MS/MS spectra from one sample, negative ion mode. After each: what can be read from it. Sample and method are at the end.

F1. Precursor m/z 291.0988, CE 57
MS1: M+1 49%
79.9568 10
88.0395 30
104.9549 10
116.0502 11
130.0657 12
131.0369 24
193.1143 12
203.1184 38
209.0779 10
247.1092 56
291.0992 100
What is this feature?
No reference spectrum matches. Formula: undetermined. Neutral losses: CO2 to 247.1092. Elutes at 1.2 min.

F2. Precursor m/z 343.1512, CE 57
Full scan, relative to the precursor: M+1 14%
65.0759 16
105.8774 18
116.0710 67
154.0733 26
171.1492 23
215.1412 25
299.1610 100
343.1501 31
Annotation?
Ion formula probably C15H23N2O7-. Confidence 0.71. Elutes at 1.1 min.
Fragment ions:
116.0710 C5H10NO2-
171.1492 C9H19N2O- loss of C6H4O6
299.1610 C14H23N2O5- loss of CO2
343.1501 C15H23N2O7- precursor

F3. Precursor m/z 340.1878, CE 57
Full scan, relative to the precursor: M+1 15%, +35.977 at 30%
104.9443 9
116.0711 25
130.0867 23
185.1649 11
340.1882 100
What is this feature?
Ion C16H26N3O5-, likely [M-H]- of C16H27N3O5; structure open. This scan alone may not settle the call. Confidence 0.92. Elutes at 1.1 min.
Fragment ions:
116.0711 C5H10NO2-
130.0867 C6H12NO2-
185.1649 C10H21N2O- loss of C6H5NO4
340.1882 C16H26N3O5- precursor

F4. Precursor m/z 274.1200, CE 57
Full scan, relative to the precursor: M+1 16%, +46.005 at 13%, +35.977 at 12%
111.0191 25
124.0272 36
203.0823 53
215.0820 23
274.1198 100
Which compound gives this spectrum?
Likely Cyclo(S-Phe-S-Gln), NC(=O)CCC1NC(=O)C(Cc2ccccc2)NC1=O or a close isomer (C14H17N3O3, [M-H]-). Class: Carboxylic acids and derivatives. Confidence 0.71. Elutes at 1.2 min.
Fragment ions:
111.0191 C4H3N2O2- loss of C10H13NO
203.0823 C11H11N2O2- loss of C3H5NO
215.0820 C12H11N2O2- loss of C2H5NO
274.1198 C14H16N3O3- precursor
Candidates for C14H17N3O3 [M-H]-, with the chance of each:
0.71 Cyclo(S-Phe-S-Gln), NC(=O)CCC1NC(=O)C(Cc2ccccc2)NC1=O
0.29 other

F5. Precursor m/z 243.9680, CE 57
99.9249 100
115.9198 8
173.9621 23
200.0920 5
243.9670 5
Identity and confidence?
Reads as inorganic or metal-containing ion. Confidence 0.80. Elutes at 1.0 min.

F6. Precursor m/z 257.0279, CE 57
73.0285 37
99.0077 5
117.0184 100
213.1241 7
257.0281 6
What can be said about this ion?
Ion formula probably C10H9O8-. This scan alone may not settle the call. Confidence 0.69. Elutes at 1.1 min.
Fragment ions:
73.0285 C3H5O2- loss of C7H4O6
99.0077 C4H3O3- loss of C6H6O5
117.0184 C4H5O4- loss of C6H4O4
257.0281 C10H9O8- precursor

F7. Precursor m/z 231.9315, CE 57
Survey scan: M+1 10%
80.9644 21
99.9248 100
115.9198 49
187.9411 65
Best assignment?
Reads as inorganic or metal-containing ion. Confidence 0.65. Elutes at 1.2 min.

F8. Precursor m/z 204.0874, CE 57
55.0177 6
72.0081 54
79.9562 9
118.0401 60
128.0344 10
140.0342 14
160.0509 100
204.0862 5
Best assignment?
Ion formula C8H14NO5-; adduct and structure open. Some main peaks are unassigned, so the spectrum may be mixed. The spectrum may be mixed. Elutes at 1.2 min.

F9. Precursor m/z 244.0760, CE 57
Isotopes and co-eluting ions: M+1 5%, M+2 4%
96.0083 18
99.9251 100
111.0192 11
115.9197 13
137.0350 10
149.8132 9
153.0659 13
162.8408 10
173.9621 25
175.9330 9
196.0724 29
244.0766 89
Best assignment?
Ion C9H14N3O3S-, likely [M-H]- of C9H15N3O3S; structure open. Elutes at 1.2 min.

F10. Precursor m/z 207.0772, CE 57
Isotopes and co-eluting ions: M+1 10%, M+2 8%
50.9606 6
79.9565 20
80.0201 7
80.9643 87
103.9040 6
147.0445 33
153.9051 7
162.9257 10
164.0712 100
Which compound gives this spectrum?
[M-H]- of C10H12N2O3, probably N-carbamoylphenylalanine, NC(=O)NC(Cc1ccccc1)C(=O)O. Confidence 0.74. Elutes at 1.2 min.
Fragment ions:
147.0445 C9H7O2- loss of CH4N2O
164.0712 C9H10NO2- loss of HNCO
Candidates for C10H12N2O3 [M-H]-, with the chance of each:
0.74 N-carbamoylphenylalanine, NC(=O)NC(Cc1ccccc1)C(=O)O
0.26 other

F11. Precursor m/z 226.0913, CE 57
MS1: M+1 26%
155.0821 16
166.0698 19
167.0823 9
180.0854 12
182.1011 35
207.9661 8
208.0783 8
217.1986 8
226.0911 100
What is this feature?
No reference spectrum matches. Formula: undetermined. Neutral losses: H2O to 208.0783, CO2 to 182.1011, CH2O2 to 180.0854, C2H4O2 to 166.0698. Elutes at 1.2 min.

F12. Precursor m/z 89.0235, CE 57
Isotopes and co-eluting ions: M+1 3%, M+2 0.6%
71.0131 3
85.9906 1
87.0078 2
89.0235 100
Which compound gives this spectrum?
Ion formula C3H5O3-; adduct and structure open. This scan alone may not settle the call. Elutes at 1.2 min.

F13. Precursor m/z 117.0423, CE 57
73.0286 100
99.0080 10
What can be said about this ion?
Ion formula probably C2H5N4O2-. This scan alone may not settle the call. Confidence 0.75. The spectrum may be mixed. Elutes at 1.1 min.
Candidates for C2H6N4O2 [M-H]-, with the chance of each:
0.18 Biurea, NC(=O)NNC(N)=O
0.82 other

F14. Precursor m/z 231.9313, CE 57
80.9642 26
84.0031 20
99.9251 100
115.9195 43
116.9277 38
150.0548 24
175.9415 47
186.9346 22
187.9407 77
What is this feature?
Reads as inorganic or metal-containing ion. Confidence 0.80. Elutes at 1.1 min.

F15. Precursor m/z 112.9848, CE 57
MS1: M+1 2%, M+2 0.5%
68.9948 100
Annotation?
[M-H]- of C2HF3O2, probably Trifluoroacetic acid, O=C(O)C(F)(F)F. Class: Carboxylic acids and derivatives. This scan alone may not settle the call. Confidence 0.78. Elutes at 1.2 min.
Fragment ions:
68.9948 CF3- loss of CO2
Candidates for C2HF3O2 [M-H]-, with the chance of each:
0.78 Trifluoroacetic acid, O=C(O)C(F)(F)F
0.22 other

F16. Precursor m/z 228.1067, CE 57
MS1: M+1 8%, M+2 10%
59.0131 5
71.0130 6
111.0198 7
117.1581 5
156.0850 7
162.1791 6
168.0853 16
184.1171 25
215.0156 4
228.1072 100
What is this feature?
Ion formula probably C10H15N2O4-. The selected precursor is its M+1 isotope peak. Elutes at 1.1 min.

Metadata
Mass spectrometer: Thermo Q Exactive HF hybrid Orbitrap
Medium: Brain Heart Infusion
Material: bacterial growth medium
Run type: medium control
Treatment: Dexchlorpheniraminemaleate
Dose: 20 µM
Sample metadata: sample source: bacterial growth media
Project: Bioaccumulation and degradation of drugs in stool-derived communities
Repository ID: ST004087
